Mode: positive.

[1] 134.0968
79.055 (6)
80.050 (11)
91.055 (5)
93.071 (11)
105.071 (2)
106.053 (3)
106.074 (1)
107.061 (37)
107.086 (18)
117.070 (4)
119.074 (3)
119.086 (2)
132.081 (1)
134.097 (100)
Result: The ion is C9H12N+. Confidence 0.99. RT 416 s.
Assigned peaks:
  79.055 = C6H7+ (loss of C3H5N)
  80.050 = C5H6N+ (loss of C4H6)
  91.055 = C7H7+ (loss of C2H5N)
  93.071 = C7H9+ (loss of C2H3N)
  105.071 = C8H9+ (loss of CH3N)
  107.086 = C8H11+ (loss of HCN)
  117.070 = C9H9+ (loss of NH3)
  134.097 = precursor

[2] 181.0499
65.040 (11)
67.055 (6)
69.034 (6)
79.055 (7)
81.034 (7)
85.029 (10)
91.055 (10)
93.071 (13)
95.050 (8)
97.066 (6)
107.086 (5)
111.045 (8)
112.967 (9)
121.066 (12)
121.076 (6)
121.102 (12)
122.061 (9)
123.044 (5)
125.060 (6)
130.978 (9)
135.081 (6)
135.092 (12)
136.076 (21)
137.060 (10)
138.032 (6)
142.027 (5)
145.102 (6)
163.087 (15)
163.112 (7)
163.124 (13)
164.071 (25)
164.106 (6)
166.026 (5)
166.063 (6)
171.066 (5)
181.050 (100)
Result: Best ion formula, uncertain: C9H9O4+. May be an in-source fragment. RT 417 s.

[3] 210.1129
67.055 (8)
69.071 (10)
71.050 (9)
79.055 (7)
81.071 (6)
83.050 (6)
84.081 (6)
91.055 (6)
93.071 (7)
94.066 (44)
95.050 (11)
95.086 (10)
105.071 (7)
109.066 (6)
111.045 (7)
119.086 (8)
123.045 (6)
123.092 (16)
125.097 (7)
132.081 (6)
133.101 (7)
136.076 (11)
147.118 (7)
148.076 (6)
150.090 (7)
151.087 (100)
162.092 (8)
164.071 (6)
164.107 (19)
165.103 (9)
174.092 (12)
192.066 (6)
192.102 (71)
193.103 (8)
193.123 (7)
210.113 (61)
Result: The ion is C11H16NO3+. Confidence 1.00. RT 417 s.
Assigned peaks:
  67.055 = C5H7+ (loss of C6H9NO3)
  69.071 = C5H9+ (loss of C6H7NO3)
  71.050 = C4H7O+ (loss of C7H9NO2)
  79.055 = C6H7+ (loss of C5H9NO3)
  81.071 = C6H9+ (loss of C5H7NO3)
  83.050 = C5H7O+ (loss of C6H9NO2)
  84.081 = C5H10N+ (loss of C6H6O3)
  91.055 = C7H7+ (loss of C4H9NO3)
  93.071 = C7H9+ (loss of C4H7NO3)
  94.066 = C6H8N+ (loss of C5H8O3)
  95.050 = C6H7O+ (loss of C5H9NO2)
  95.086 = C7H11+ (loss of C4H5NO3)
  105.071 = C8H9+ (loss of C3H7NO3)
  109.066 = C7H9O+ (loss of C4H7NO2)
  111.045 = C6H7O2+ (loss of C5H9NO)
  119.086 = C9H11+ (loss of C2H5NO3)
  123.045 = C7H7O2+ (loss of C4H9NO)
  125.097 = C8H13O+ (loss of C3H3NO2)
  132.081 = C9H10N+ (loss of C2H6O3)
  133.101 = C10H13+ (loss of CH3NO3)
  136.076 = C8H10NO+ (loss of C3H6O2)
  148.076 = C9H10NO+ (loss of C2H6O2)
  162.092 = C10H12NO+ (loss of CH4O2)
  164.071 = C9H10NO2+ (loss of C2H6O)
  164.107 = C10H14NO+ (loss of CH2O2)
  174.092 = C11H12NO+ (loss of 2 H2O)
  192.102 = C11H14NO2+ (loss of H2O)
  210.113 = precursor

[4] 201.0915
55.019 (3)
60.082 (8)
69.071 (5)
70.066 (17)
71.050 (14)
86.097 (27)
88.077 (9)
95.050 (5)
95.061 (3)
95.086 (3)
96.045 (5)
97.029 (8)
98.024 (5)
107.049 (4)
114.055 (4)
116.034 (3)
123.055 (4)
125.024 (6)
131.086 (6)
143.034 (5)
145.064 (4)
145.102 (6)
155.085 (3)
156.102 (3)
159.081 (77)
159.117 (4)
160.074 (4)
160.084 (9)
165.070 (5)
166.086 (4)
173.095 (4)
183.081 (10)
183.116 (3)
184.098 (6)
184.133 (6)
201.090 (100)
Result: Mass differences fit H2O to 183.081, C2H2O to 159.081. Small ions: 159.081 C11H11O+, 145.102 C11H13+, 131.086 C10H11+, 97.029 C5H5O2+, 95.050 C6H7O+, 86.097 C5H12N+, 70.066 C4H8N+. No formula scored well. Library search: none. RT 417 s.

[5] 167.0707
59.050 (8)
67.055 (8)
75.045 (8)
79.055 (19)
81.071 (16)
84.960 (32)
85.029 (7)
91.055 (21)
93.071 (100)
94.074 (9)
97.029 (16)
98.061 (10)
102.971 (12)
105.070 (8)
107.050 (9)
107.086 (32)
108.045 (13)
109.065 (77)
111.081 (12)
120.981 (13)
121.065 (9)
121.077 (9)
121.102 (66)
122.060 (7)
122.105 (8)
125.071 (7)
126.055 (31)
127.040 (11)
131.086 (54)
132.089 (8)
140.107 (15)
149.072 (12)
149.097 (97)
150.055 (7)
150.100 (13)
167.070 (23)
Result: The ion is C9H11O3+. May be an in-source fragment. RT 418 s.

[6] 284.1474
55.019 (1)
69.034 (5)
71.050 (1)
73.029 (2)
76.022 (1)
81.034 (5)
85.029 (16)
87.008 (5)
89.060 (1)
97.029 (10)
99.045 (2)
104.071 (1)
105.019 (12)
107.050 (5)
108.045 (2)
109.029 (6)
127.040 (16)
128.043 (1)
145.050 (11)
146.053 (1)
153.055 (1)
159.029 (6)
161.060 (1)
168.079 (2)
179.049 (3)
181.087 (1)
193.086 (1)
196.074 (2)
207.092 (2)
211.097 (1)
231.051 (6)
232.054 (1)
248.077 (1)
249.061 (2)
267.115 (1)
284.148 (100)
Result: Best ion formula, uncertain: C12H23NNaO5+. This ion alone may not settle the call. Confidence 0.69. RT 419 s.
Assigned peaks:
  55.019 = C3H3O+
  69.034 = C4H5O+
  71.050 = C4H7O+
  73.029 = C3H5O2+
  81.034 = C5H5O+
  85.029 = C4H5O2+ (loss of C8H18NNaO3)
  87.008 = C3H3O3+ (loss of C9H20NNaO2)
  89.060 = C4H9O2+ (loss of C8H14NNaO3)
  97.029 = C5H5O2+ (loss of C7H18NNaO3)
  99.045 = C5H7O2+ (loss of C7H16NNaO3)
  104.071 = C4H10NO2+ (loss of C8H13NaO3)
  105.019 = C3H5O4+ (loss of C9H18NNaO)
  107.050 = C7H7O+ (loss of C5H16NNaO4)
  108.045 = C6H6NO+ (loss of C6H17NaO4)
  109.029 = C6H5O2+ (loss of C6H18NNaO3)
  127.040 = C6H7O3+ (loss of C6H16NNaO2)
  145.050 = C6H9O4+ (loss of C6H14NNaO)
  153.055 = C8H9O3+ (loss of C4H14NNaO2)
  159.029 = C6H7O5+ (loss of C6H16NNa)
  161.060 = C10H9O2+ (loss of C2H14NNaO3)
  181.087 = C10H13O3+ (loss of C2H10NNaO2)
  211.097 = C11H15O4+ (loss of CH8NNaO)
  284.148 = precursor

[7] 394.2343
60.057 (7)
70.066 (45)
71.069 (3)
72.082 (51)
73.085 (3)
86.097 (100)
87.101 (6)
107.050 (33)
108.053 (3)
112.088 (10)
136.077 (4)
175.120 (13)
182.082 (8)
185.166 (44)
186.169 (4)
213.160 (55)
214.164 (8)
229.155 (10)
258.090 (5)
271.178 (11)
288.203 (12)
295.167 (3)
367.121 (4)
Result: [M+H]+ of C20H31N3O5; a weak lead is Val-Leu-Tyr, CC(C)CC(NC(=O)C(N)C(C)C)C(=O)NC(Cc1ccc(O)cc1)C(=O)O or something close to it. Class: Polypeptides. Confidence 0.52. RT 419 s.
Assigned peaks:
  70.066 = C4H8N+
  72.082 = C4H10N+
  86.097 = C5H12N+
  107.050 = C7H7O+
  112.088 = C5H10N3+
  136.077 = C8H10NO+
  182.082 = C9H12NO3+
  185.166 = C10H21N2O+
  213.160 = C11H21N2O2+ (loss of C9H11NO3)
  229.155 = C11H21N2O3+ (loss of C9H11NO2)

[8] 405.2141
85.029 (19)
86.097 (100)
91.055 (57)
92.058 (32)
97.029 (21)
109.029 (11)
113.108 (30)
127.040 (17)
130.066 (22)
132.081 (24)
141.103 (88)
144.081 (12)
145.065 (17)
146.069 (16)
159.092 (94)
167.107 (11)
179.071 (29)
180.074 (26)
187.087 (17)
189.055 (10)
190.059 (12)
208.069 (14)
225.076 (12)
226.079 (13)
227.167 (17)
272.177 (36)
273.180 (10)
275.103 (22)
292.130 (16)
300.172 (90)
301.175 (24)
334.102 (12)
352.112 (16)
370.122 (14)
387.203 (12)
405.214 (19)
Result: Ion C20H29N4O5+, likely [M+H]+ of C20H28N4O5; structure open. Confidence 0.80. RT 419 s.
Assigned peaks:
  85.029 = C4H5O2+
  86.097 = C5H12N+
  91.055 = C7H7+
  97.029 = C5H5O2+
  109.029 = C6H5O2+
  113.108 = C6H13N2+
  127.040 = C6H7O3+
  130.066 = C9H8N+
  132.081 = C9H10N+
  141.103 = C7H13N2O+
  144.081 = C10H10N+
  145.065 = C10H9O+
  159.092 = C10H11N2+
  167.107 = C10H15O2+
  179.071 = C10H11O3+
  187.087 = C11H11N2O+
  189.055 = C11H9O3+
  225.076 = C9H11N3O4+•
  226.079 = C18H10+•
  272.177 = C16H22N3O+ (loss of C4H7NO4)
  275.103 = C14H15N2O4+ (loss of C6H14N2O)
  292.130 = C14H18N3O4+ (loss of C6H11NO)
  300.172 = C17H22N3O2+ (loss of C3H7NO3)
  405.214 = precursor
Structure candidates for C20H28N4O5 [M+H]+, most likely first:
  15% CC(C)CC(N)C(=O)NC(Cc1c[nH]c2ccccc12)C(=O)NC(CO)C(=O)O
  14% CCC(C)C(NC(=O)C(N)Cc1c[nH]c2ccccc12)C(=O)NC(CO)C(=O)O
  12% CCC(C)C(N)C(=O)NC(Cc1c[nH]c2ccccc12)C(=O)NC(CO)C(=O)O
  7% CC(C)CC(NC(=O)C(N)Cc1c[nH]c2ccccc12)C(=O)NC(CO)C(=O)O
  52% none of these

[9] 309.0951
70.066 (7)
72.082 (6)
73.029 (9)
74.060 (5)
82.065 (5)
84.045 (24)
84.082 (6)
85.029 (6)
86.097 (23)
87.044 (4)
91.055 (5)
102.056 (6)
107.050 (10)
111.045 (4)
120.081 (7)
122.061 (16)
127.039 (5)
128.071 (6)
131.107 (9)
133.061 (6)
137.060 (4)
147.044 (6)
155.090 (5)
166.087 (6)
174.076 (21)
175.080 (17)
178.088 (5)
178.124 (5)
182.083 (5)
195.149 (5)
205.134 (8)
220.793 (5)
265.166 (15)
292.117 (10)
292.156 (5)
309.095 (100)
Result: Mass differences fit C6H10O5 to 147.044. Small ions: 137.060 C8H9O2+, 131.107 C7H15O2+, 128.071 C6H10NO2+, 122.061 C7H8NO+, 120.081 C8H10N+, 111.045 C6H7O2+, 107.050 C7H7O+, 102.056 C4H8NO2+, 91.055 C7H7+, 87.044 C4H7O2+, 86.097 C5H12N+, 85.029 C4H5O2+, 84.082 C5H10N+, 84.045 C4H6NO+, 82.065 C5H8N+, 74.060 C3H8NO+, 73.029 C3H5O2+, 72.082 C4H10N+, 70.066 C4H8N+. No formula scored well. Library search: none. RT 420 s.

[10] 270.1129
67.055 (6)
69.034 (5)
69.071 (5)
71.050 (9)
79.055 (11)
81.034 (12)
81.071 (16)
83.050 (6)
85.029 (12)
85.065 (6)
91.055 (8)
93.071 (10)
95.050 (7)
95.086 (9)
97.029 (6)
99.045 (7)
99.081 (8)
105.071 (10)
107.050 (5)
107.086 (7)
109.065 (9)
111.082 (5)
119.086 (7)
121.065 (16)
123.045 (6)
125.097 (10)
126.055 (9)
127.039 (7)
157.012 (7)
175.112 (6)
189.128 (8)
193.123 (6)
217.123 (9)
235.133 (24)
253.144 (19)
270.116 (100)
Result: Small ions: 126.055 C6H8NO2+, 123.045 C7H7O2+, 121.065 C8H9O+, 119.086 C9H11+, 111.082 C7H11O+, 109.065 C7H9O+, 107.086 C8H11+, 107.050 C7H7O+, 105.071 C8H9+, 99.081 C6H11O+, 99.045 C5H7O2+, 97.029 C5H5O2+, 95.086 C7H11+, 95.050 C6H7O+, 93.071 C7H9+, 91.055 C7H7+, 85.065 C5H9O+, 85.029 C4H5O2+, 83.050 C5H7O+, 81.071 C6H9+, 81.034 C5H5O+, 79.055 C6H7+, 71.050 C4H7O+, 69.071 C5H9+, 69.034 C4H5O+, 67.055 C5H7+. No formula scored well. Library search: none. RT 420 s.

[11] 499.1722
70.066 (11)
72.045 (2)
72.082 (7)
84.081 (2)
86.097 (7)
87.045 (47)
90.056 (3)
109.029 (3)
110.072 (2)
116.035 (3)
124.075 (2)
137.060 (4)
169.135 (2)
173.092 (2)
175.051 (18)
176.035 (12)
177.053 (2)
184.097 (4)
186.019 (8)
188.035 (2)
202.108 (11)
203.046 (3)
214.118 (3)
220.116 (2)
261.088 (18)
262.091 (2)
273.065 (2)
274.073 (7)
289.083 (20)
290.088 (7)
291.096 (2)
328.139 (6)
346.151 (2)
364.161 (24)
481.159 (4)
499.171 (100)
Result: Small ions: 137.060 C8H9O2+, 116.035 C4H6NO3+, 109.029 C6H5O2+, 90.056 C3H8NO2+, 87.045 C4H7O2+, 86.097 C5H12N+, 72.082 C4H10N+, 70.066 C4H8N+. No formula scored well. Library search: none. RT 420 s.

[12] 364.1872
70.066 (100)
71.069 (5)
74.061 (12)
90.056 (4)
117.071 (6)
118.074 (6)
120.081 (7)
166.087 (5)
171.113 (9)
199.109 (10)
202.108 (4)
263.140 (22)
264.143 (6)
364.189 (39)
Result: [M+H]+ of C18H25N3O5; a weak lead is Thr-Pro-Phe, CC(O)C(N)C(=O)N1CCCC1C(=O)NC(Cc1ccccc1)C(=O)O or something close to it. Class: Polypeptides. Confidence 0.52. RT 420 s.
Assigned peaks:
  70.066 = C4H8N+
  74.061 = C3H8NO+
  90.056 = C3H8NO2+
  117.071 = C9H9+
  120.081 = C8H10N+
  166.087 = C9H12NO2+ (loss of C9H14N2O3)
  171.113 = C8H15N2O2+ (loss of C10H11NO3)
  199.109 = C9H15N2O3+ (loss of C9H11NO2)
  202.108 = C9H16NO4+ (loss of C9H10N2O)
  263.140 = C14H19N2O3+ (loss of C4H7NO2)
  364.189 = precursor
Structure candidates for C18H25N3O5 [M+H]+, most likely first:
  41% Thr-Pro-Phe, CC(O)C(N)C(=O)N1CCCC1C(=O)NC(Cc1ccccc1)C(=O)O
  59% none of these

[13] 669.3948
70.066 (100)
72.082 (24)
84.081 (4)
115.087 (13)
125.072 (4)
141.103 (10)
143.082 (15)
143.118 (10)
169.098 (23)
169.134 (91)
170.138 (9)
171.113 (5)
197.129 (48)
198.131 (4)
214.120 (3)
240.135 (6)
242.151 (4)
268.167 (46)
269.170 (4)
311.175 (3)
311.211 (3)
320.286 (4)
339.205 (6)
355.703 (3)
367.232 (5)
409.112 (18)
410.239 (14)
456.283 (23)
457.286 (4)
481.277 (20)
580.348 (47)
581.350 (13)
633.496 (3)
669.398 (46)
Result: Small ions: 169.134 C9H17N2O+, 169.098 C8H13N2O2+, 143.082 C6H11N2O2+, 141.103 C7H13N2O+, 115.087 C5H11N2O+, 72.082 C4H10N+, 70.066 C4H8N+. No formula scored well. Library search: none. RT 421 s.

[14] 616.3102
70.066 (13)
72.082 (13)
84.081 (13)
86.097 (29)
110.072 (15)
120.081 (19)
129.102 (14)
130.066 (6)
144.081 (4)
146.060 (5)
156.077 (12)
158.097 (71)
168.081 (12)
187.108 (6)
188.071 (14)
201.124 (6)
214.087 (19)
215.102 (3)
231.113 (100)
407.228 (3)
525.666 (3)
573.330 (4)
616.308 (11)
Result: Ion C29H42N7O8+, likely [M+H]+ of C29H41N7O8; structure open. A better scan would help confirm this. Confidence 0.91. RT 421 s.
Assigned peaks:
  70.066 = C4H8N+
  72.082 = C4H10N+
  84.081 = C5H10N+
  86.097 = C5H12N+
  110.072 = C5H8N3+
  120.081 = C8H10N+
  129.102 = C6H13N2O+
  130.066 = C9H8N+
  146.060 = C9H8NO+
  156.077 = C6H10N3O2+
  158.097 = C11H12N+
  168.081 = C12H10N+
  187.108 = C8H15N2O3+
  188.071 = C11H10NO2+
  201.124 = C9H17N2O3+
  214.087 = C13H12NO2+
  231.113 = C13H15N2O2+
  616.308 = precursor

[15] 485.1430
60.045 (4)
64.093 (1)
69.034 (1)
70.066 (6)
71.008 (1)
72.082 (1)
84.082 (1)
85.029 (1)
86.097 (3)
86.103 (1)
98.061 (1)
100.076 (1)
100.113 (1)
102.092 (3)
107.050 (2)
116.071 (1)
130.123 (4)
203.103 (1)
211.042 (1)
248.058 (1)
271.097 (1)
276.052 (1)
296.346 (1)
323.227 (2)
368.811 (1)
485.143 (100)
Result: Small ions: 130.123 C7H16NO+, 116.071 C5H10NO2+, 107.050 C7H7O+, 102.092 C5H12NO+, 100.113 C6H14N+, 100.076 C5H10NO+, 98.061 C5H8NO+, 86.097 C5H12N+, 85.029 C4H5O2+, 72.082 C4H10N+, 70.066 C4H8N+, 69.034 C4H5O+, 60.045 C2H6NO+. No formula scored well. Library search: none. RT 422 s.

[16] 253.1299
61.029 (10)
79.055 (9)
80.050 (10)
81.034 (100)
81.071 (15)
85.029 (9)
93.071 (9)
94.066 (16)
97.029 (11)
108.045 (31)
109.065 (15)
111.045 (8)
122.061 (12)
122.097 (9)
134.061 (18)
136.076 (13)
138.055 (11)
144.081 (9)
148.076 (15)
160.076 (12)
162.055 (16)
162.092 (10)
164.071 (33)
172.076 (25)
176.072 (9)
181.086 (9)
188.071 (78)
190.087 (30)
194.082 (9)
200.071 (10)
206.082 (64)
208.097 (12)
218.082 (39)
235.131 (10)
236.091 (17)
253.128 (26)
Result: Best ion formula, uncertain: C11H17N4O3+. The call may need more than this one scan. Confidence 0.64. RT 423 s.
Assigned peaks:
  61.029 = C2H5O2+ (loss of C9H12N4O)
  79.055 = C6H7+ (loss of C5H10N4O3)
  80.050 = C5H6N+ (loss of C6H11N3O3)
  81.034 = C5H5O+ (loss of C6H12N4O2)
  81.071 = C6H9+ (loss of C5H8N4O3)
  85.029 = C4H5O2+ (loss of C7H12N4O)
  93.071 = C7H9+ (loss of C4H8N4O3)
  94.066 = C6H8N+ (loss of C5H9N3O3)
  97.029 = C5H5O2+ (loss of C6H12N4O)
  108.045 = C6H6NO+ (loss of C5H11N3O2)
  109.065 = C7H9O+ (loss of C4H8N4O2)
  111.045 = C6H7O2+ (loss of C5H10N4O)
  122.061 = C7H8NO+ (loss of C4H9N3O2)
  122.097 = C8H12N+ (loss of C3H5N3O3)
  134.061 = C8H8NO+ (loss of C3H9N3O2)
  136.076 = C8H10NO+ (loss of C3H7N3O2)
  138.055 = C7H8NO2+ (loss of C4H9N3O)
  144.081 = C10H10N+ (loss of CH7N3O3)
  148.076 = C9H10NO+ (loss of C2H7N3O2)
  160.076 = C10H10NO+ (loss of CH7N3O2)
  162.055 = C9H8NO2+ (loss of C2H9N3O)
  162.092 = C10H12NO+ (loss of CH5N3O2)
  164.071 = C9H10NO2+ (loss of C2H7N3O)
  176.072 = C10H10NO2+ (loss of CH7N3O)
  194.082 = C10H12NO3+ (loss of CH5N3)
  253.128 = precursor
Structure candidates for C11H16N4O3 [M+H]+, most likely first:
  12% Histidylproline, NC(Cc1c[nH]cn1)C(=O)N1CCCC1C(=O)O
  88% none of these

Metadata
Sample origin: Cyrtopodium glutiniferum
Acquired on: Q Exactive Plus
Preparation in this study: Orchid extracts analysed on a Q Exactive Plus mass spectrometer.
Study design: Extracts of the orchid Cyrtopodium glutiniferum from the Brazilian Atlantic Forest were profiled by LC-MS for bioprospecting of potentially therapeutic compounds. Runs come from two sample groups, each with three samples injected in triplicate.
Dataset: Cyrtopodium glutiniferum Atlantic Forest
